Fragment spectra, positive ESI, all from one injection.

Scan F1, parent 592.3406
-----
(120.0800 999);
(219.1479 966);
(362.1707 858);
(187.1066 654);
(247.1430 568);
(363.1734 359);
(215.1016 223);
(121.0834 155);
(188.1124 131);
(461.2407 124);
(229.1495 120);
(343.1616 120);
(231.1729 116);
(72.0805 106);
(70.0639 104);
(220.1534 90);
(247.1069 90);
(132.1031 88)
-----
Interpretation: Ion C29H46N5O8+, likely [M+H]+ of C29H45N5O8; structure open. A better scan would help confirm this. Confidence 0.88. Retention time: 3.7 min.
Assigned peaks: 70.0639: C4H8N+ | 72.0805: C4H10N+ | 120.0800: C8H10N+ | 132.1031: C6H14NO2+ | 187.1066: C8H15N2O3+ | 215.1016: C9H15N2O4+ | 219.1479: C13H19N2O+ | 231.1729: C16H23O+ | 247.1069: C13H15N2O3+ | 247.1430: C14H19N2O2+ | 362.1707: C18H24N3O5+

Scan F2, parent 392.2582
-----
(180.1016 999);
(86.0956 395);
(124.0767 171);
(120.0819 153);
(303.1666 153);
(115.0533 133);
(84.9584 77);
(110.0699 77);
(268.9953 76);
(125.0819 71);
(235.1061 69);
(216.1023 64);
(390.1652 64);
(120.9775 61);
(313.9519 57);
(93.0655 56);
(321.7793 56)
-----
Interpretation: Ion C21H34N3O4+, likely [M+H]+ of C21H33N3O4; structure open. A better scan would help confirm this. Confidence 0.75. Retention time: 3.7 min.
Assigned peaks: 86.0956: C5H12N+ | 93.0655: C2H9N2O2+ | 110.0699: C5H8N3+ | 115.0533: C9H7+ | 120.0819: C8H10N+ | 124.0767: C7H10NO+ | 180.1016: C10H14NO2+ | 216.1023: C13H14NO2+ | 235.1061: C12H15N2O3+ | 303.1666: C17H23N2O3+ (loss of C4H11NO)

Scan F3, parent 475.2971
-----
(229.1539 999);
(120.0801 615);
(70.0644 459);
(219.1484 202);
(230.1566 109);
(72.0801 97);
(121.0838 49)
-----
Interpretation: Ion formula probably C25H39N4O5+. A better scan would help confirm this. Confidence 0.74. Retention time: 3.7 min.
Assigned peaks: 70.0644: C4H8N+ | 72.0801: C4H10N+ | 120.0801: C8H10N+ | 219.1484: C13H19N2O+ | 229.1539: C11H21N2O3+

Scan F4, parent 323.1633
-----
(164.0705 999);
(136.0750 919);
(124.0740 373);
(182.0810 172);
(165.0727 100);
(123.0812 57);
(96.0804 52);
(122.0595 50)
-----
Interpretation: Ion formula probably C16H23N2O5+. A better scan would help confirm this. Confidence 0.86. Retention time: 3.2 min.
Assigned peaks: 96.0804: C6H10N+ | 122.0595: C7H8NO+ | 123.0812: C8H11O+ | 124.0740: C7H10NO+ | 136.0750: C8H10NO+ | 164.0705: C9H10NO2+ | 182.0810: C9H12NO3+

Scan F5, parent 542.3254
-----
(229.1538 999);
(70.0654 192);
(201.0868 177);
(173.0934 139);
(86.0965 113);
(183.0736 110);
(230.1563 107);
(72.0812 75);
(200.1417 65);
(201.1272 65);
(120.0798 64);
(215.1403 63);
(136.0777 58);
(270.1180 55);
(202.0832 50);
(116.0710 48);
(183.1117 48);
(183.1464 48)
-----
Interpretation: Ion C25H44N5O8+, likely [M+H]+ of C25H43N5O8; structure open. A better scan would help confirm this. Confidence 0.72. Retention time: 3.4 min.
Assigned peaks: 70.0654: C4H8N+ | 72.0812: C4H10N+ | 86.0965: C5H12N+ | 116.0710: C5H10NO2+ | 120.0798: C8H10N+ | 183.1117: C9H15N2O2+ | 200.1417: C14H18N+ | 201.0868: C8H13N2O4+ | 201.1272: C14H17O+ | 229.1538: C11H21N2O3+

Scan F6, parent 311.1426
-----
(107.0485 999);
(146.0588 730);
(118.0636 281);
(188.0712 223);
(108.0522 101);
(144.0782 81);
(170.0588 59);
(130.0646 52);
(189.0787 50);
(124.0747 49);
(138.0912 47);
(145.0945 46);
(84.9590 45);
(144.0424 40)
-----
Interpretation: Ion C18H19N2O3+, likely [M+H]+ of C18H18N2O3; structure open. Confidence 0.96. Retention time: 3.5 min.
Ranked candidates for C18H18N2O3 [M+H]+: O=C(O)C(Cc1c[nH]c2ccccc12)NCc1ccc(O)cc1 (0.30) | something else (0.70)
Assigned peaks: 107.0485: C7H7O+ | 118.0636: C8H8N+ | 124.0747: C7H10NO+ | 130.0646: C9H8N+ | 138.0912: C8H12NO+ | 144.0424: C9H6NO+ | 144.0782: C10H10N+ | 145.0945: C6H13N2O2+ | 146.0588: C9H8NO+ | 170.0588: C11H8NO+ | 188.0712: C11H10NO2+

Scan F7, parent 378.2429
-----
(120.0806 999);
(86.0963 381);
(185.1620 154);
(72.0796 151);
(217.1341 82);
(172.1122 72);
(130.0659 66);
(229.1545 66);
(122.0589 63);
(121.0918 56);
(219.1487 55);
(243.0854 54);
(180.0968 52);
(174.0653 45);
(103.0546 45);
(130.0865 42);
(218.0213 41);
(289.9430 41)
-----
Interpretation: Ion C20H32N3O4+, likely [M+H]+ of C20H31N3O4; structure open. A better scan would help confirm this. Confidence 0.71. Retention time: 3.5 min.
Ranked candidates for C20H31N3O4 [M+H]+: Val-Leu-Phe, CC(C)CC(NC(=O)C(N)C(C)C)C(=O)NC(Cc1ccccc1)C(=O)O (0.12) | Val-Ile-Phe, CCC(C)C(NC(=O)C(N)C(C)C)C(=O)NC(Cc1ccccc1)C(=O)O (0.05) | something else (0.83)
Assigned peaks: 72.0796: C4H10N+ | 86.0963: C5H12N+ | 103.0546: C8H7+ | 120.0806: C8H10N+ | 122.0589: C7H8NO+ | 130.0659: C9H8N+ | 130.0865: C6H12NO2+ | 172.1122: C12H14N+ | 174.0653: C9H8N3O+ | 180.0968: C5H14N3O4+ | 185.1620: C10H21N2O+ | 217.1341: C13H17N2O+ | 219.1487: C13H19N2O+ | 229.1545: C11H21N2O3+

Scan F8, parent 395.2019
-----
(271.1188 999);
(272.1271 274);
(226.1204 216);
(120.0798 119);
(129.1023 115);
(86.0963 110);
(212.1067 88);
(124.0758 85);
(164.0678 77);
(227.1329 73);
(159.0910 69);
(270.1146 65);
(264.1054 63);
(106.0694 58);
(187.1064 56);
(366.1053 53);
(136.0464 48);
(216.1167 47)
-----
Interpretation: Ion formula probably C23H27N2O4+. A better scan would help confirm this. Confidence 0.75. Retention time: 3.5 min.
Assigned peaks: 86.0963: C5H12N+ | 120.0798: C8H10N+ | 124.0758: C7H10NO+ | 129.1023: C6H13N2O+ | 159.0910: C10H11N2+ | 164.0678: C9H10NO2+ | 187.1064: C8H15N2O3+ | 212.1067: C14H14NO+ | 226.1204: C15H16NO+ | 272.1271: C16H18NO3+

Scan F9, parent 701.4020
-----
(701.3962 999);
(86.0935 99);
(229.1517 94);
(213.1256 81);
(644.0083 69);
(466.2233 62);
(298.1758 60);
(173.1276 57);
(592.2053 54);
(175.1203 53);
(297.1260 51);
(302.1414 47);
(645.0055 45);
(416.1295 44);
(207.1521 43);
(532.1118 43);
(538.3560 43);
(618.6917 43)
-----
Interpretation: Ion formula probably C30H62NaO16+. Another ion of the same compound would help confirm this. Retention time: 3.6 min.

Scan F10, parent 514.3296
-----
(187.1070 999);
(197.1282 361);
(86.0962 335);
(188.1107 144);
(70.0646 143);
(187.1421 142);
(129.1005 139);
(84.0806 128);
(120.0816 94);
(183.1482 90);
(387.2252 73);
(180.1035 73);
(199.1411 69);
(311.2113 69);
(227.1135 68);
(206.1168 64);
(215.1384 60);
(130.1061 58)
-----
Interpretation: Ion formula probably C24H44N5O7+. A better scan would help confirm this. Confidence 0.74. Retention time: 3.3 min.
Assigned peaks: 70.0646: C4H8N+ | 84.0806: C5H10N+ | 86.0962: C5H12N+ | 120.0816: C8H10N+ | 129.1005: C6H13N2O+ | 183.1482: C10H19N2O+ | 187.1070: C8H15N2O3+ | 187.1421: C9H19N2O2+ | 197.1282: C10H17N2O2+ | 206.1168: C12H16NO2+ | 215.1384: C10H19N2O3+

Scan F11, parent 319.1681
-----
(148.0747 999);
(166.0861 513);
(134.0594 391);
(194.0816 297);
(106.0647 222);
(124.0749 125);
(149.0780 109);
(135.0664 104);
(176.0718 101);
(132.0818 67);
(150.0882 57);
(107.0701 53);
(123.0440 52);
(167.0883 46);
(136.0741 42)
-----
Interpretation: Ion C17H23N2O4+, likely [M+H]+ of C17H22N2O4; structure open. Confidence 0.87. Retention time: 3.8 min.
Assigned peaks: 106.0647: C7H8N+ | 123.0440: C7H7O2+ | 124.0749: C7H10NO+ | 132.0818: C9H10N+ | 134.0594: C8H8NO+ | 136.0741: C8H10NO+ | 148.0747: C9H10NO+ | 166.0861: C9H12NO2+ | 194.0816: C10H12NO3+

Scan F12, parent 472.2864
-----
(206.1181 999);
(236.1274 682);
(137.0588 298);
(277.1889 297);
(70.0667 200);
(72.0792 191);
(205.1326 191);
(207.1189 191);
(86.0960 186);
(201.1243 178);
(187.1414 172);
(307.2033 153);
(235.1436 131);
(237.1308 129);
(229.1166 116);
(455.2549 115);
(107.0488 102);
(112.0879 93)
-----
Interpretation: Ion formula probably C26H38N3O5+. Confidence 0.64. Retention time: 3.2 min.
Ranked candidates for C26H37N3O5 [M+H]+: COc1cc(CCC(=O)NCCCN(CCCCN)C(=O)CCc2ccc(O)cc2)ccc1O (in silico) (0.07) | COc1cc(CCC(=O)NCCCCNCCCNC(=O)CCc2ccc(O)cc2)ccc1O (in silico) (0.03) | something else (0.90)
Assigned peaks: 72.0792: C4H10N+ | 86.0960: C5H12N+ | 107.0488: C7H7O+ | 137.0588: C8H9O2+ | 187.1414: C9H19N2O2+ | 205.1326: C12H17N2O+ | 206.1181: C12H16NO2+ | 229.1166: C10H17N2O4+ | 235.1436: C13H19N2O2+ | 236.1274: C13H18NO3+ | 277.1889: C16H25N2O2+ | 455.2549: C26H35N2O5+ (loss of NH3)

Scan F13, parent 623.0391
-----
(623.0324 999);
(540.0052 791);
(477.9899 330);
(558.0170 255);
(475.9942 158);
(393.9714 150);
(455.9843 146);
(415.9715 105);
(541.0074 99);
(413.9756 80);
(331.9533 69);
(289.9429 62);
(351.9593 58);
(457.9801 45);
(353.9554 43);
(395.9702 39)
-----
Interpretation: Reads as inorganic or metal-containing ion. A better scan would help confirm this. Confidence 0.76. Retention time: 3.2 min.

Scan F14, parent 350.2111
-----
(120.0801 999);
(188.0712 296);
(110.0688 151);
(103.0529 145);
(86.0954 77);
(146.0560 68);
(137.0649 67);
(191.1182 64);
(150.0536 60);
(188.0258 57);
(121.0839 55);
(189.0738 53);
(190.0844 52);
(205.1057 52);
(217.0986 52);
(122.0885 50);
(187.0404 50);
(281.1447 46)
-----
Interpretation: [M+H]+ of C18H27N3O4; a weak lead is Ala-Phe-Leu, CC(C)CC(NC(=O)C(Cc1ccccc1)NC(=O)C(C)N)C(=O)O or something close to it. Confidence 0.51. Retention time: 3.3 min.
Assigned peaks: 86.0954: C5H12N+ | 103.0529: C8H7+ | 110.0688: C5H8N3+ | 120.0801: C8H10N+ | 146.0560: C4H8N3O3+ | 150.0536: C8H8NO2+ | 188.0712: C11H10NO2+ | 190.0844: C11H12NO2+ | 191.1182: C11H15N2O+ | 217.0986: C17H13+

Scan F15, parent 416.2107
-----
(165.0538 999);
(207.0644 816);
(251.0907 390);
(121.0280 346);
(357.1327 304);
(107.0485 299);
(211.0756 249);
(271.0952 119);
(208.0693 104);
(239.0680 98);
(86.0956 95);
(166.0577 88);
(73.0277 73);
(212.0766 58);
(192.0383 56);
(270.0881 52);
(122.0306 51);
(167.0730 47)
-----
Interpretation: Ion formula probably C23H30NO6+. Confidence 0.55. Retention time: 3.6 min.
Assigned peaks: 73.0277: C3H5O2+ | 86.0956: C5H12N+ | 107.0485: C7H7O+ | 121.0280: C7H5O2+ | 165.0538: C9H9O3+ | 207.0644: C11H11O4+ | 211.0756: C14H11O2+ | 239.0680: C15H11O3+ | 251.0907: C13H15O5+ | 271.0952: C16H15O4+ | 357.1327: C20H21O6+ (loss of C3H9N)

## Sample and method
Species: Homo sapiens
Acquired on: maXis
Preparation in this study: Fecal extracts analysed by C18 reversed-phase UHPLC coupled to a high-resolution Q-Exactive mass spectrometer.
Study design: Untargeted metabolomics of human fecal samples from people with inflammatory bowel disease (Crohn's disease, ulcerative colitis) and healthy people, to relate metabolite profiles to disease group and severity. Runs include extraction blanks, no-injection blanks and standard mixes.
Sample metadata: material: feces
Project: IBD Severity Part 2 Human Samples
